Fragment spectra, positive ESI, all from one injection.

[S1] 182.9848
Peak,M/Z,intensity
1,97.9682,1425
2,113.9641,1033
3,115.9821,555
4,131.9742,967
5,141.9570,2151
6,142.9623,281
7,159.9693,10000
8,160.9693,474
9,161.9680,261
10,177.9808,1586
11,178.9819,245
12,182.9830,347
Reads as inorganic or metal-containing ion. It comes off at 600 s.

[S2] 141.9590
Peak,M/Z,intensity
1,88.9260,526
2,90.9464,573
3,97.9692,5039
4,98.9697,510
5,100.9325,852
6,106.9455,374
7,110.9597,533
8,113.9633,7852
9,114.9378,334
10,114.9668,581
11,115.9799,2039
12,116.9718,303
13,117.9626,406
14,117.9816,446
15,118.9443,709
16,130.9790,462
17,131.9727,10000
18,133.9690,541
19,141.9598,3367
Reads as inorganic or metal-containing ion. It comes off at 600 s.

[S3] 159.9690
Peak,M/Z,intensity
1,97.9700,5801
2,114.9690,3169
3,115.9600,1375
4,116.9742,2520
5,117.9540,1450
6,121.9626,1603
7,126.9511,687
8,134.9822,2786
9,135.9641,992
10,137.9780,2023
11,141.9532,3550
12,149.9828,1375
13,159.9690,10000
Tentative composition C4H2NO4S+. This scan alone may not settle the call. Some main peaks are unassigned, so the spectrum may be mixed. It comes off at 599 s.

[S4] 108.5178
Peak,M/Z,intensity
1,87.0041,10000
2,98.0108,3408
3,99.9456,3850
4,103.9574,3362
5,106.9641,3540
Reads as inorganic or metal-containing ion. This scan alone may not settle the call. It comes off at 600 s.

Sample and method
Source: Homo sapiens
Instrument: maXis
Preparation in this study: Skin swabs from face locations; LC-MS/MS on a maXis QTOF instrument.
Material: facial skin swab
Time: day 14, 88 hours after use
Treatment: Colgate facial cleanser
Study: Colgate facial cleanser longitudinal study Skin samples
Tags: Facial cleanser, skin, temporal
MassIVE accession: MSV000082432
